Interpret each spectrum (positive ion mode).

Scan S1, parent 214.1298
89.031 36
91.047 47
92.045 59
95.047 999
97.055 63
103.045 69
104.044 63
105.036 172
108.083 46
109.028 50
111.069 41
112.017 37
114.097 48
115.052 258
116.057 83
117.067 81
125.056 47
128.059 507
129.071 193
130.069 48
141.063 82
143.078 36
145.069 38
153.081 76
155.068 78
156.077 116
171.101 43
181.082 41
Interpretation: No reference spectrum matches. No formula scored well. Retention time: 8.0 min.

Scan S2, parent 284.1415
91.057 29
93.059 36
108.062 35
110.029 26
111.045 28
111.094 27
114.052 56
116.048 48 C8H6N+
119.041 26
120.051 53
122.066 25
123.035 30
129.048 30
136.061 57
152.066 27
167.071 26
182.078 57
195.080 26
206.068 32
209.110 57
249.098 208
265.095 203
266.107 116
267.112 999 C16H15N2O2+
267.252 25
268.123 171
282.146 80
284.138 457 C16H18N3O2+ (precursor)
Interpretation: C16H18N3O2+; most likely C16H17N3O2 as [M+H]+. No structure assigned. Likely class: Harmala alkaloids. A better scan would help confirm this. Retention time: 6.6 min.
Ranked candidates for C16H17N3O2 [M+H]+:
0.13 NC(=O)C(CCO)Cc1nccc2c1[nH]c1ccccc12 (in silico)
0.87 not listed

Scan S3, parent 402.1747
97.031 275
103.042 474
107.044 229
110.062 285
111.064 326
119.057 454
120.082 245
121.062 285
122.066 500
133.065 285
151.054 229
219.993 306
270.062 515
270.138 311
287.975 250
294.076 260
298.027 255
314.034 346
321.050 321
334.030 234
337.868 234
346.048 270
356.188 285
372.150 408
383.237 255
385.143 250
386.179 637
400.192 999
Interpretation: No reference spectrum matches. No formula scored well. Precursor loses NH3 to 385.143. Low-mass fragments fit 111.064 C4H7N4+. Retention time: 6.9 min.

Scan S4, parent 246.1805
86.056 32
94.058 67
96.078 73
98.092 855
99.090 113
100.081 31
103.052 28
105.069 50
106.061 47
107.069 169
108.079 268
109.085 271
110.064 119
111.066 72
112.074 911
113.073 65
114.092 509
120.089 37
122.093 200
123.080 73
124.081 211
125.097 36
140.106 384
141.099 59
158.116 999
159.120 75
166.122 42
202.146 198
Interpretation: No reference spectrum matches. No formula scored well. Low-mass fragments fit 107.069 C4H11O3+, 99.090 C5H11N2+. Retention time: 8.7 min.

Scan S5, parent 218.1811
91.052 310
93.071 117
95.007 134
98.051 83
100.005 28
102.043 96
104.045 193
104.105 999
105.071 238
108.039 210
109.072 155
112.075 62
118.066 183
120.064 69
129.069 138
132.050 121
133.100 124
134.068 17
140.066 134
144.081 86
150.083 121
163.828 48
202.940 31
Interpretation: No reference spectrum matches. No formula scored well. Retention time: 8.5 min.

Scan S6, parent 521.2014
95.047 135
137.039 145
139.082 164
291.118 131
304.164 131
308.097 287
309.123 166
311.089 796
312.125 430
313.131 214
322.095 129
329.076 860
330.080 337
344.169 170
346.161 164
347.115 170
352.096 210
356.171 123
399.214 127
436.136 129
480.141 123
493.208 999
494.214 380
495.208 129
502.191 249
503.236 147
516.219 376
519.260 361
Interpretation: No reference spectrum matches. No formula scored well. Precursor loses CO to 493.208. Retention time: 7.9 min.

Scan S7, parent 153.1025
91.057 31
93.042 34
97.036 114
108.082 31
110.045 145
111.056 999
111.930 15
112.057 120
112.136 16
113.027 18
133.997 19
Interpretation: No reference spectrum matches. Tentative formulas, best first: C8H13N2O+ (50% of fragment height). Precursor loses C3H6 to 111.056. Low-mass fragments fit 111.056 C5H7N2O+. Retention time: 8.2 min.

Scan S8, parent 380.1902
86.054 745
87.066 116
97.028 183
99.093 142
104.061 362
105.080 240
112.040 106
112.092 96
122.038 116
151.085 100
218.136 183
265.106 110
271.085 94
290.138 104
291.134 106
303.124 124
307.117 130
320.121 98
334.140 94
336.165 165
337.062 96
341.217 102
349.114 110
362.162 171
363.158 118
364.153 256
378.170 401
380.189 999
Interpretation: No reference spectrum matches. No formula scored well. Precursor loses C6H10O5 to 218.136. Low-mass fragments fit 112.040 C5H6NO2+, 99.093 C5H11N2+. Retention time: 6.9 min.

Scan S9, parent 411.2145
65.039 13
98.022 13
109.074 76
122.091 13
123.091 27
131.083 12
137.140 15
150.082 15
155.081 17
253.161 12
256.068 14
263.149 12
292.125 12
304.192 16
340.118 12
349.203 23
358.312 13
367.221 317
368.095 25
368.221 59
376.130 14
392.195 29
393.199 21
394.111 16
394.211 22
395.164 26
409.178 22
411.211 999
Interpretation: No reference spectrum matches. No formula scored well. Precursor loses CO2 to 367.221. Retention time: 6.6 min.

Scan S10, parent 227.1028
94.038 111
96.041 150
97.007 49
97.060 41
98.069 77
99.031 70
100.077 90
101.034 152 C3H5N2O2+
103.949 23
105.062 248
107.073 121
108.043 90 C6H6NO+
110.073 65
111.042 57 C6H7O2+
114.090 155 C6H12NO+
115.062 41
116.040 155
121.063 155 C8H9O+
124.083 83
125.064 90
126.052 126
129.065 52 C5H9N2O2+
139.051 999 C6H7N2O2+
140.052 142
140.118 103
154.084 88 C8H12NO2+
157.067 294
182.056 46
Interpretation: Tentative composition C10H15N2O4+. Retention time: 7.5 min.
Ranked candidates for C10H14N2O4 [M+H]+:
0.10 Proxibarbal, C=CCC1(CC(C)O)C(=O)NC(=O)NC1=O
0.90 not listed

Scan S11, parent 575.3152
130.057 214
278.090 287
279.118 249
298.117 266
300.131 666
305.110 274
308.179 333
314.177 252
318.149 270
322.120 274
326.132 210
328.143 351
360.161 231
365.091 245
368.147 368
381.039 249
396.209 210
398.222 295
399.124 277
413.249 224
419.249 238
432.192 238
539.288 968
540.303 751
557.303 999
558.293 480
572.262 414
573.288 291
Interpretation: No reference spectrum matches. No formula scored well. Precursor loses H2O to 557.303, 2 H2O to 539.288. Retention time: 7.9 min.

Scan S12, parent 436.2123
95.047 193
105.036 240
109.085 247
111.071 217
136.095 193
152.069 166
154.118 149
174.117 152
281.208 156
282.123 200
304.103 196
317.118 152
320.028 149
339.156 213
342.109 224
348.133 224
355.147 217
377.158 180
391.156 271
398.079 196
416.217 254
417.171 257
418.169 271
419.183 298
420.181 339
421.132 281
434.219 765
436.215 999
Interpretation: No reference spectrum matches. No formula scored well. Precursor loses NH3 to 419.183. Low-mass fragments fit 136.095 C5H14NO3+. Retention time: 7.9 min.

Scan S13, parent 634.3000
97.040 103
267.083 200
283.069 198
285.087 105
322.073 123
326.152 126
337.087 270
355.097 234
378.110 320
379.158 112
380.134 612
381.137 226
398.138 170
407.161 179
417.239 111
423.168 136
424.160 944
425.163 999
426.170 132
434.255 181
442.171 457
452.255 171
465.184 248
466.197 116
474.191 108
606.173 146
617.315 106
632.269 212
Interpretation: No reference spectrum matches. No formula scored well. Low-mass fragments fit 97.040 C4H5N2O+. Retention time: 8.3 min.

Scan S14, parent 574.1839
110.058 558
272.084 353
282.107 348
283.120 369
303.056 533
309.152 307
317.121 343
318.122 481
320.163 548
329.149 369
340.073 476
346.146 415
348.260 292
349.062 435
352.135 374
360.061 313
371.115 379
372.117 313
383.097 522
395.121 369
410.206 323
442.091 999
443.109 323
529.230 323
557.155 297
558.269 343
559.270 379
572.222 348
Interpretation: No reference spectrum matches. No formula scored well. Precursor loses NH3 to 557.155. Retention time: 6.6 min.

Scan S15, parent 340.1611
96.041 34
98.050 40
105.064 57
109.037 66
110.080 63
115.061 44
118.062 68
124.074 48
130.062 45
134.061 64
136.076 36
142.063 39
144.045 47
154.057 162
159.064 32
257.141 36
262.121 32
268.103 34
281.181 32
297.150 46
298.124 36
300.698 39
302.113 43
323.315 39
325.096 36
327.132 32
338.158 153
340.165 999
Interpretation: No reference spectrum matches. No formula scored well. Retention time: 8.2 min.

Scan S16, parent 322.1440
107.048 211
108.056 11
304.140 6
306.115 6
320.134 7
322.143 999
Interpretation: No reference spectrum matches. Tentative formulas, best first: C17H24NO3S+ (80% of fragment height). Retention time: 7.3 min.

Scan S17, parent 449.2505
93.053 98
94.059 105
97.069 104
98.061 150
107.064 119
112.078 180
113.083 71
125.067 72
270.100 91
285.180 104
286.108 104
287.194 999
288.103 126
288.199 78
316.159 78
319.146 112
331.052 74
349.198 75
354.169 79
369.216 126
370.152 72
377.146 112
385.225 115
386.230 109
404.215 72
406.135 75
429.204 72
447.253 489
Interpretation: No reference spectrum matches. No formula scored well. Precursor loses C6H10O5 to 287.194. Low-mass fragments fit 98.061 C5H8NO+, 93.053 C3H9O3+. Retention time: 7.5 min.

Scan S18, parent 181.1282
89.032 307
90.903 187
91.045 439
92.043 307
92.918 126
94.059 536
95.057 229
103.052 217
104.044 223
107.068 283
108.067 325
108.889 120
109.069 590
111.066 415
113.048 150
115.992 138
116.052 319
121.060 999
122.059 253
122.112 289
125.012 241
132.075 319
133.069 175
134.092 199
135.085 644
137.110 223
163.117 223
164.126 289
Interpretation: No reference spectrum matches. No formula scored well. Precursor loses H2O to 163.117, C2H6O to 135.085. Low-mass fragments fit 164.126 C7H18NO3+, 107.068 C4H11O3+. Retention time: 8.1 min.

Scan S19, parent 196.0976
94.025 148
95.047 17
96.041 107
97.005 24
104.051 14
105.044 32
109.073 17
112.037 528 C5H6NO2+
113.038 47
118.053 13
120.070 15
122.031 17
122.073 15
123.054 87
124.038 999 C6H6NO2+
125.044 81
135.050 12
137.070 14
140.031 27
149.103 21
154.072 17
155.076 51
179.045 15
Interpretation: Tentative composition C10H14NO3+. Another ion of the same compound would help confirm this. Retention time: 7.6 min.

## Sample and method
Organism: Bacillus velezensis
Mass spectrometer: micrOTOF-Q II
Study design: Marine bacteria isolates were grown in A1 liquid medium and extracted with ethyl acetate for molecular networking. Isolates are annotated with insecticidal and cytotoxic activity and origin.
This injection: material: bacterial culture extract; medium: A1 liquid medium; insecticidal activity class: C; extract: ethyl acetate; method: C18 reverse phase, ESI positive, micrOTOF-Q II
Dataset: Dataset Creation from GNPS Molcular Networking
Tags: Marine, Bacteria
Repository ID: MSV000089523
